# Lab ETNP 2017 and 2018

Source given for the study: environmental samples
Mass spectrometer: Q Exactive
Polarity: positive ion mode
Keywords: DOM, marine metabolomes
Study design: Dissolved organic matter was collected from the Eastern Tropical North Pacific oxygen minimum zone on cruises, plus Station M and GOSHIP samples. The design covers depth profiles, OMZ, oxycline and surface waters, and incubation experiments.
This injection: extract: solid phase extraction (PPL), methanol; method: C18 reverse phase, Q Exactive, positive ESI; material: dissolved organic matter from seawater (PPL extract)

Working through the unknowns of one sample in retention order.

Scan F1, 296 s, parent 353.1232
353.1215 (100, precursor), 289.1440 (62), 289.1076 (59, C16H17O5+ (loss of CH2O2 + H2O)), 335.1533 (59), 335.1139 (58, C17H19O7+ (loss of H2O)), 317.1393 (47), 271.1330 (46), 261.1122 (45, C15H17O4+ (loss of C2H4O4)), 307.1183 (44, C16H19O6+ (loss of CH2O2)), 215.1067 (40, C14H15O2+), 187.1118 (35, C13H15O+), 243.1015 (34, C15H15O3+), 317.1024 (34, C17H17O6+ (loss of 2 H2O)), 229.1220 (33, C15H17O2+)
-> Likely formula C17H20O8 ([M+H]+, ion C17H21O8+).

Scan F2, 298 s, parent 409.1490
409.1497 (100, precursor), 391.1413 (60), 345.1344 (57, C19H21O6+ (loss of CH2O2 + H2O)), 299.1280 (41, C18H19O4+), 373.1266 (40), 327.1223 (35, C19H19O5+ (loss of CH6O4)), 285.1130 (30, C17H17O4+), 317.1396 (28, C18H21O5+ (loss of C2H4O4)), 363.1461 (28), 243.1015 (25, C15H15O3+), 331.1198 (24), 327.1605 (23), 229.1216 (22, C15H17O2+), 211.1117 (21, C15H15O+)
-> Composition C20H25O9+; not identified further.

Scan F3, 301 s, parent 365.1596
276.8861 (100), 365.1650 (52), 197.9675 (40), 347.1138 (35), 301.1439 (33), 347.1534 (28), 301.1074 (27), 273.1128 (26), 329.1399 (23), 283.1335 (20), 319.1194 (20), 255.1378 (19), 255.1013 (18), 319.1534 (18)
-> Mass differences fit CH2O2 to 319.1534, CH2O2 + H2O to 301.1439.

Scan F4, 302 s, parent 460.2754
117.0547 (100, C5H9O3+), 89.0598 (39, C4H9O2+), 133.0860 (26, C6H13O3+), 161.0811 (11, C7H13O4+), 177.1123 (7, C8H17O4+), 87.0441 (5, C4H7O2+), 443.2476 (4), 103.0392 (3), 425.1426 (2), 379.1387 (2), 103.0753 (2), 361.1272 (2), 407.1281 (2), 365.1229 (1)
-> [M+NH4]+ of C19H38O11, probably COC(=O)COCCOCCOCCOCCOCCOCCOCCOCCO. Class: Carboxylic acids and derivatives.
Ranked candidates for C19H38O11 [M+NH4]+: 74% COC(=O)COCCOCCOCCOCCOCCOCCOCCOCCO; 5% O=C(O)CCOCCOCCOCCOCCOCCOCCOCCOCCO; 21% other

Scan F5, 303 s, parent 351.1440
351.1461 (100, precursor), 333.1361 (68), 287.1286 (63, C17H19O4+ (loss of CH2O2 + H2O)), 305.1402 (48), 315.1235 (45, C18H19O5+ (loss of 2 H2O)), 259.1336 (41, C16H19O3+ (loss of C2H4O4)), 241.1224 (37, C16H17O2+), 269.1177 (34, C17H17O3+ (loss of CH6O4)), 245.1172 (32, C15H17O3+), 157.1014 (31, C12H13+), 199.1119 (30, C14H15O+), 227.1068 (29, C15H15O2+), 213.1277 (26, C15H17O+), 171.1172 (26, C13H15+)
-> Likely formula C18H22O7 ([M+H]+, ion C18H23O7+).
Ranked candidates for C18H22O7 [M+H]+: 15% CCc1oc(=O)cc2c1CC1OC(=O)C3(C)C(O)C(O)C(O)C2(C)C13; 4% CC1C(=O)OC2CC34C5CC(C(C)(C)C)C3C(=O)OC4(C(=O)O5)C21O; 4% CC(C)c1oc(=O)cc2c1C(O)C1OC(=O)C3CC(O)C(O)C2(C)C31; 77% other

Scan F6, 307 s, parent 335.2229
89.0598 (100), 133.0860 (56), 177.1124 (21), 80.0547 (17), 102.0676 (15), 317.1431 (11), 271.1335 (9), 229.1219 (8), 289.1385 (7), 87.0442 (7, C4H7O2+), 317.1052 (7), 243.1000 (6), 124.0812 (6), 157.1011 (6, C12H13+)
-> Likely formula C20H30O4 ([M+H]+, ion C20H31O4+).

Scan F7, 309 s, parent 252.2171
131.1068 (100, C7H15O2+), 207.1593 (71, C10H23O4+ (loss of C2H7N)), 117.0910 (63, C6H13O2+), 118.0945 (55), 247.0490 (37), 234.1121 (32), 206.1175 (27), 86.0966 (20), 234.0770 (14), 229.0386 (12), 206.0829 (11), 234.1505 (11), 176.1371 (10), 220.0974 (9)
-> Best ion formula, uncertain: C12H30NO4+.

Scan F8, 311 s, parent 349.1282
349.1283 (100, precursor), 331.1195 (38), 303.1243 (31), 331.1579 (29), 285.1139 (27), 285.1494 (27), 257.1158 (26), 303.1604 (23), 229.1214 (22), 313.1441 (21), 215.1067 (20, C14H15O2+), 211.1119 (20, C15H15O+), 89.0598 (18, C4H9O2+), 317.1501 (18)
-> Likely formula C18H20O7 ([M+H]+, ion C18H21O7+).

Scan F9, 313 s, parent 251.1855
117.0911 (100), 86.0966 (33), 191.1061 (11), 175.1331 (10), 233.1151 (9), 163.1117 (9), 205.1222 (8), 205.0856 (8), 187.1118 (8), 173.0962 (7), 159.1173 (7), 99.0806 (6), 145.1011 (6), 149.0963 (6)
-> Low-mass fragments fit 117.0911 C6H13O2+, 86.0966 C5H12N+. Commonly read as 86.0966 (leucine or isoleucine immonium), though other structures fit.

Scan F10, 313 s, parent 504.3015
117.0547 (100, C5H9O3+), 89.0598 (46, C4H9O2+), 133.0860 (32, C6H13O3+), 161.0811 (10, C7H13O4+), 177.1122 (8, C8H17O4+), 87.0442 (6, C4H7O2+), 487.2733 (3), 103.0754 (3), 131.0705 (2), 103.0390 (2), 147.1020 (2), 107.0702 (1), 249.1337 (1), 451.1618 (1)
-> [M+NH4]+ of C21H42O12, probably COC(=O)COCCOCCOCCOCCOCCOCCOCCOCCOCCO. Class: Carboxylic acids and derivatives.
Ranked candidates for C21H42O12 [M+NH4]+: 79% COC(=O)COCCOCCOCCOCCOCCOCCOCCOCCOCCO; 21% other

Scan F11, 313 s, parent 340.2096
89.0599 (100, C4H9O2+), 133.0860 (43, C6H13O3+), 80.0546 (21), 322.1302 (20), 102.0677 (16), 305.1387 (11), 87.0442 (9, C4H7O2+), 138.0913 (9, C8H12NO+), 276.1268 (9), 177.1124 (8, C8H17O4+), 304.1219 (8), 305.1026 (8), 323.1456 (8), 294.1356 (8)
-> Likely formula C16H31NO5 ([M+Na]+, ion C16H31NNaO5+). This ion alone may not settle the call.

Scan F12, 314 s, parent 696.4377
89.0598 (100, C4H9O2+), 133.0860 (59, C6H13O3+), 87.0442 (17, C4H7O2+), 177.1123 (16, C8H17O4+), 131.0704 (5, C6H11O3+), 107.0704 (3), 175.0965 (3), 117.0909 (2), 221.1385 (2), 679.4120 (2), 283.1753 (1)
-> [M+NH4]+ of C30H62O16, probably HO-PEG15-OH, OCCOCCOCCOCCOCCOCCOCCOCCOCCOCCOCCOCCOCCOCCOCCO. Class: Organooxygen compounds.
Ranked candidates for C30H62O16 [M+NH4]+: 89% HO-PEG15-OH, OCCOCCOCCOCCOCCOCCOCCOCCOCCOCCOCCOCCOCCOCCOCCO; 11% other

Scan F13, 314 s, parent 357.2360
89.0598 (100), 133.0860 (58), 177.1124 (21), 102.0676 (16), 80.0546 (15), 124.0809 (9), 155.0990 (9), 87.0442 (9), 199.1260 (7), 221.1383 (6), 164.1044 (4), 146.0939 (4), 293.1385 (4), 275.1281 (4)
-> Low-mass fragments fit 133.0860 C6H13O3+, 89.0598 C4H9O2+, 87.0442 C4H7O2+. Commonly read as 133.0860 (polyethylene glycol unit), 89.0598 (polyethylene glycol unit), though other structures fit.

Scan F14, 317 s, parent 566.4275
566.4280 (100, precursor), 548.4172 (45, C30H54N5O4+ (loss of H2O)), 114.0915 (43, C6H12NO+), 209.1650 (33, C12H21N2O+), 322.2492 (24, C18H32N3O2+), 435.3334 (18, C24H43N4O3+), 228.1598 (13, C12H22NO3+), 96.0809 (12, C6H10N+), 226.1916 (11, C12H24N3O+), 339.2755 (6, C18H35N4O2+), 113.1074 (6, C6H13N2+), 453.3440 (5, C24H45N4O4+), 227.1757 (5, C12H23N2O2+), 341.2438 (4, C18H33N2O4+)
-> [M+H]+ of C30H55N5O5; best candidate, uncertain: O=C1CCCCCNC(=O)CCCCCNC(=O)CCCCCNC(=O)CCCCCNC(=O)CCCCCN1.
Ranked candidates for C30H55N5O5 [M+H]+: 58% O=C1CCCCCNC(=O)CCCCCNC(=O)CCCCCNC(=O)CCCCCNC(=O)CCCCCN1; 42% other

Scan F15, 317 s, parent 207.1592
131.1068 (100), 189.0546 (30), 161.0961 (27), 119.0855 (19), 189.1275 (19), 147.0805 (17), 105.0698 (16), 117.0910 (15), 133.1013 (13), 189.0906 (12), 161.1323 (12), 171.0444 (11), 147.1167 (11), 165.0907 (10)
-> Likely formula C10H22O4 ([M+H]+, ion C10H23O4+).

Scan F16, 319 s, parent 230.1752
174.1126 (100, C8H16NO3+ (loss of C4H8)), 130.1227 (34, C7H16NO+), 230.1753 (33, precursor), 112.1121 (29, C7H14N+), 84.0809 (2), 95.0855 (2)
-> [M+H]+ of C12H23NO3, probably Icaridin, CCC(C)OC(=O)N1CCCCC1CCO.
Ranked candidates for C12H23NO3 [M+H]+: 81% Icaridin, CCC(C)OC(=O)N1CCCCC1CCO; 19% other

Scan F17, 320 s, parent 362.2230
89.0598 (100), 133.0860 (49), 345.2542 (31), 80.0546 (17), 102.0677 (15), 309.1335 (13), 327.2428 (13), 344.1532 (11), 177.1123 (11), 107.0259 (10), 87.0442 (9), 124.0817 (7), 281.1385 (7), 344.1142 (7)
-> Low-mass fragments fit 133.0860 C6H13O3+, 89.0598 C4H9O2+, 87.0442 C4H7O2+. Commonly read as 133.0860 (polyethylene glycol unit), 89.0598 (polyethylene glycol unit), though other structures fit.

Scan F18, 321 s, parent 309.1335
309.1349 (100, precursor), 291.1242 (66), 245.1172 (59, C15H17O3+ (loss of CH2O2 + H2O)), 203.1067 (50, C13H15O2+), 217.1225 (49, C14H17O2+ (loss of C2H4O4)), 263.1288 (45, C15H19O4+ (loss of CH2O2)), 273.1128 (43, C16H17O4+ (loss of 2 H2O)), 175.1118 (33, C12H15O+), 231.1014 (31, C14H15O3+ (loss of C2H6O3)), 189.0910 (31, C12H13O2+), 199.1116 (28, C14H15O+), 249.1112 (26), 161.0965 (25, C11H13O+), 227.1072 (24, C15H15O2+ (loss of CH6O4))
-> Likely formula C16H20O6 ([M+H]+, ion C16H21O6+).

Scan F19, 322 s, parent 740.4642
89.0599 (100, C4H9O2+), 133.0861 (58, C6H13O3+), 87.0442 (18, C4H7O2+), 177.1124 (16, C8H17O4+), 131.0703 (6, C6H11O3+), 175.0968 (3), 107.0705 (2), 117.0912 (2), 221.1389 (2), 723.4390 (2)
-> [M+NH4]+ of C32H66O17, probably HO-PEG16-OH, OCCOCCOCCOCCOCCOCCOCCOCCOCCOCCOCCOCCOCCOCCOCCOCCO. Class: Organooxygen compounds.
Ranked candidates for C32H66O17 [M+NH4]+: 84% HO-PEG16-OH, OCCOCCOCCOCCOCCOCCOCCOCCOCCOCCOCCOCCOCCOCCOCCOCCO; 16% other

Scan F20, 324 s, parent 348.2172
348.2169 (100, precursor), 316.1912 (41, C19H26NO3+ (loss of CH4O)), 229.1438 (18, C12H21O4+), 124.1139 (5), 90.0566 (2), 304.2278 (2, C19H30NO2+ (loss of CO2)), 330.1364 (2), 121.1030 (2), 302.1447 (1), 267.1223 (1), 107.0873 (1), 313.1283 (1), 93.0715 (1), 298.1798 (1)
-> Likely formula C20H29NO4 ([M+H]+, ion C20H30NO4+).

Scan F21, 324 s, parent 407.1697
407.1721 (100, precursor), 343.1551 (42, C20H23O5+ (loss of CH2O2 + H2O)), 389.1640 (40), 325.1441 (40, C20H21O4+ (loss of CH6O4)), 389.1160 (36), 371.1501 (32, C21H23O6+ (loss of 2 H2O)), 343.1180 (29, C19H19O6+ (loss of C2H8O2)), 361.1271 (26), 297.1488 (25, C19H21O3+), 283.1328 (24, C18H19O3+), 297.1125 (24, C18H17O4+), 269.1182 (23, C17H17O3+), 255.1378 (23, C17H19O2+), 301.1440 (23, C18H21O4+)
-> Likely formula C21H26O8 ([M+H]+, ion C21H27O8+).

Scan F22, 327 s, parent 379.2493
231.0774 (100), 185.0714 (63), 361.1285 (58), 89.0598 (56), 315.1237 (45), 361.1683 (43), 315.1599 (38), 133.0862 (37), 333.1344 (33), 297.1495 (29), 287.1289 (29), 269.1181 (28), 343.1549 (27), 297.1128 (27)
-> Best ion formula, uncertain: C22H35O5+. This scan alone may not settle the call. Some main peaks are unassigned, so the spectrum may be mixed.

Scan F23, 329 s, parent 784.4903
89.0598 (100, C4H9O2+), 133.0860 (64, C6H13O3+), 87.0442 (20, C4H7O2+), 177.1122 (14, C8H17O4+), 131.0706 (5, C6H11O3+), 175.0967 (4), 107.0703 (3), 221.1381 (2), 117.0909 (2), 625.5029 (1), 91.8717 (1), 359.7070 (1), 350.7155 (1), 129.8245 (1)
-> [M+NH4]+ of C34H70O18, probably HO-PEG17-OH, OCCOCCOCCOCCOCCOCCOCCOCCOCCOCCOCCOCCOCCOCCOCCOCCOCCO. Class: Organooxygen compounds.
Ranked candidates for C34H70O18 [M+NH4]+: 87% HO-PEG17-OH, OCCOCCOCCOCCOCCOCCOCCOCCOCCOCCOCCOCCOCCOCCOCCOCCOCCO; 13% other

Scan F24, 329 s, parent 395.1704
395.1715 (100, precursor), 377.1616 (80), 359.1507 (74), 331.1550 (67, C19H23O5+ (loss of CH2O2 + H2O)), 313.1442 (64, C19H21O4+ (loss of CH6O4)), 377.1222 (64), 331.1180 (59, C18H19O6+ (loss of C2H8O2)), 285.1490 (52, C18H21O3+), 303.1233 (52, C17H19O5+ (loss of C3H8O3)), 89.0598 (49, C4H9O2+), 349.1285 (49, C18H21O7+ (loss of C2H6O)), 285.1126 (48, C17H17O4+), 271.1331 (42, C17H19O3+), 257.1177 (42, C16H17O3+)
-> Likely formula C20H26O8 ([M+H]+, ion C20H27O8+). Class: Prenol lipids.

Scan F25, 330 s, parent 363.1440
363.1448 (100, precursor), 345.1350 (36), 299.1285 (33, C18H19O4+ (loss of CH2O2 + H2O)), 317.1396 (29, C18H21O5+ (loss of CH2O2)), 271.1334 (22, C17H19O3+ (loss of C2H4O4)), 229.1227 (19, C15H17O2+), 345.1724 (19), 299.1649 (19), 253.1226 (18, C17H17O2+), 211.1121 (17, C15H15O+), 327.1245 (17), 257.1174 (17, C16H17O3+), 157.1013 (15, C12H13+), 215.1063 (14, C14H15O2+)
-> Likely formula C19H22O7 ([M+H]+, ion C19H23O7+).
Ranked candidates for C19H22O7 [M+H]+: 12% Nagilactone C, CC(C)c1oc(=O)cc2c1C(O)C1OC(=O)C3(C)C(O)C4OC4C2(C)C13; 88% other

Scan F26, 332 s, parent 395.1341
395.1321 (100, precursor), 377.1620 (71), 359.1505 (65), 331.1547 (58), 313.1440 (58), 377.1221 (45), 285.1490 (41), 331.1181 (41, C18H19O6+ (loss of CH2O2 + H2O)), 271.1333 (35, C17H19O3+), 349.1671 (32), 303.1232 (30, C17H19O5+ (loss of C2H4O4)), 341.1389 (30), 215.1073 (30, C14H15O2+), 257.1179 (29, C16H17O3+)
-> Likely formula C19H22O9 ([M+H]+, ion C19H23O9+).

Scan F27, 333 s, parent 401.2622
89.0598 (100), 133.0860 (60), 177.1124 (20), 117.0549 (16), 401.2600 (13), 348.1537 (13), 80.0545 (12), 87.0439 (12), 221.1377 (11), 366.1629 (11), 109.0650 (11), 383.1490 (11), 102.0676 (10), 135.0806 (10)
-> Low-mass fragments fit 135.0806 C9H11O+, 133.0860 C6H13O3+, 117.0549 C5H9O3+, 109.0650 C7H9O+, 89.0598 C4H9O2+, 87.0439 C4H7O2+. Commonly read as 133.0860 (polyethylene glycol unit), 89.0598 (polyethylene glycol unit), though other structures fit.

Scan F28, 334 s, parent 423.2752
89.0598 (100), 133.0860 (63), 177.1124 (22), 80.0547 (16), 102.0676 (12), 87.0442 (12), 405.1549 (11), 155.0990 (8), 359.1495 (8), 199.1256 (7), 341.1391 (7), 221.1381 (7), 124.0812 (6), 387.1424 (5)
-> Low-mass fragments fit 133.0860 C6H13O3+, 89.0598 C4H9O2+, 87.0442 C4H7O2+. Commonly read as 133.0860 (polyethylene glycol unit), 89.0598 (polyethylene glycol unit), though other structures fit. Tentative formulas, best first: C24H39O6+, score 0.28.

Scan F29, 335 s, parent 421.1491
421.1476 (100, precursor), 357.1320 (27), 403.1318 (26), 403.1871 (25), 311.1284 (19, C19H19O4+), 329.1383 (18, C19H21O5+ (loss of C2H4O4)), 385.1234 (18), 339.1596 (17), 357.1697 (16), 385.1687 (16), 297.1498 (14, C19H21O3+), 283.1332 (14, C18H19O3+), 297.1124 (13, C18H17O4+), 375.1412 (13)
-> Composition C21H25O9+; not identified further. This scan alone may not settle the call.
